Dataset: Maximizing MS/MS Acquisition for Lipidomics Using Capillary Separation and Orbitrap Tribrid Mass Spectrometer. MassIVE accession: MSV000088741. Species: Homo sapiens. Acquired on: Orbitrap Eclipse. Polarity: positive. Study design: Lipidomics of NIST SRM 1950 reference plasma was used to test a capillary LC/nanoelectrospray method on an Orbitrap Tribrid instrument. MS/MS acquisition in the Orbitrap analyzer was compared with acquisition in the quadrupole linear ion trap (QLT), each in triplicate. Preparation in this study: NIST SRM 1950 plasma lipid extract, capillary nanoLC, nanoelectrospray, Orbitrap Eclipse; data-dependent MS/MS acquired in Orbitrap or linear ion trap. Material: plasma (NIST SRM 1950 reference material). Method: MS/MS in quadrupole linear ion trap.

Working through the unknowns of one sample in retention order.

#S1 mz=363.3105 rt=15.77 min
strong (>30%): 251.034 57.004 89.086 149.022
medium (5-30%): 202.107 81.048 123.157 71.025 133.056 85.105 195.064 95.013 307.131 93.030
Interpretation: The ion is C20H43O5+. A better scan would help confirm this. Some main peaks are unassigned, so the spectrum may be mixed.

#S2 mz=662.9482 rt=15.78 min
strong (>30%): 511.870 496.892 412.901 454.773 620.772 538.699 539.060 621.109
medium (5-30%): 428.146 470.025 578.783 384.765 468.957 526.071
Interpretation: Reads as inorganic or metal-containing ion. Estimated probability 0.65.

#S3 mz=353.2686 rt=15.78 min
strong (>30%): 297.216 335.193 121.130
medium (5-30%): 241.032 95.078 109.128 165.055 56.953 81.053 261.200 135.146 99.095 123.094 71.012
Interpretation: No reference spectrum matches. Formula: undetermined.

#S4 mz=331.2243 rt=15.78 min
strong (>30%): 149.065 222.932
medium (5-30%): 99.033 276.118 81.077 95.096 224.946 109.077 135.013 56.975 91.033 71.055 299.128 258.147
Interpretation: The ion is C19H32NaO3+. This ion alone may not settle the call. Some main peaks are unassigned, so the spectrum may be mixed.

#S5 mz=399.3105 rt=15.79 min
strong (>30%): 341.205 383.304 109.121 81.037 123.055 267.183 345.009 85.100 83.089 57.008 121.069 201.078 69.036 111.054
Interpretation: The ion is C23H43O5+. A better scan would help confirm this. Some main peaks are unassigned, so the spectrum may be mixed.

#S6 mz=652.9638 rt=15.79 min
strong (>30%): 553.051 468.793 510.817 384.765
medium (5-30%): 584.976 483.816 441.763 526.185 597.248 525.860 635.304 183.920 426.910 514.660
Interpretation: Reads as inorganic or metal-containing ion. Estimated probability 0.65.

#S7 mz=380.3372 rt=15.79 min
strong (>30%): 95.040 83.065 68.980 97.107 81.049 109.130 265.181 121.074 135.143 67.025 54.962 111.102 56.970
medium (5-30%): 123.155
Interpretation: The ion is C20H46NO5+. A better scan would help confirm this. Some main peaks are unassigned, so the spectrum may be mixed.

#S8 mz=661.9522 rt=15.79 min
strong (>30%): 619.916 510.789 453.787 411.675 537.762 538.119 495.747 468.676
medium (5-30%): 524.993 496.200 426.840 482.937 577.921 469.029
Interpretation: Reads as inorganic or metal-containing ion. Estimated probability 0.65.

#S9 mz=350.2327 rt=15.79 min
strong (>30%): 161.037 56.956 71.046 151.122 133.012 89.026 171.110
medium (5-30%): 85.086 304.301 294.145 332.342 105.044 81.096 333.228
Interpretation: Best ion formula, uncertain: C20H32NO4+. Some main peaks are unassigned, so the spectrum may be mixed.

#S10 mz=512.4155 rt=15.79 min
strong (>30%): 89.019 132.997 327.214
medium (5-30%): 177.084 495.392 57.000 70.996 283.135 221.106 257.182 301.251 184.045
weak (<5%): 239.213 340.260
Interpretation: The ion is C26H58NO8+. A better scan would help confirm this. Some main peaks are unassigned, so the spectrum may be mixed.

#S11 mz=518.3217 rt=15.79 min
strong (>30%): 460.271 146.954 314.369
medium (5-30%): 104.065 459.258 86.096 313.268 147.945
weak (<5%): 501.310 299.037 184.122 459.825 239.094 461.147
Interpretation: The ion is C24H50NNaO7P+. A better scan would help confirm this. Some main peaks are unassigned, so the spectrum may be mixed.

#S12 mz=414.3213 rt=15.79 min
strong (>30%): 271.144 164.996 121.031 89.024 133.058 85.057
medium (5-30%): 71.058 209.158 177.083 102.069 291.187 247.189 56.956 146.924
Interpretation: The ion is C23H44NO5+. A better scan would help confirm this. Some main peaks are unassigned, so the spectrum may be mixed.

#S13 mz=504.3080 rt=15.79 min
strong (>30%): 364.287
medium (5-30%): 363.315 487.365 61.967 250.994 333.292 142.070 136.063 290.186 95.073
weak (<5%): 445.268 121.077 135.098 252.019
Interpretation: Best ion formula, uncertain: C25H47NO7P+. Likely class: Glycerophospholipids. A better scan would help confirm this. Estimated probability 0.78.
Assigned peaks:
290.186 C14H29NO3P+

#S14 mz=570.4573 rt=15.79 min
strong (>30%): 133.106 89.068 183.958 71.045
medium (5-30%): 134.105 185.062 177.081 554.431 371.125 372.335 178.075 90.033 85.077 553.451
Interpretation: The ion is C29H64NO9+. A better scan would help confirm this. Some main peaks are unassigned, so the spectrum may be mixed.

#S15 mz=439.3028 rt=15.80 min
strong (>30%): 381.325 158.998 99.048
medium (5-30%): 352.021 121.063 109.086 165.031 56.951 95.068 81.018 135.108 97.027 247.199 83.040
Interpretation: Best ion formula, uncertain: C23H44NaO6+. This ion alone may not settle the call. Some main peaks are unassigned, so the spectrum may be mixed.
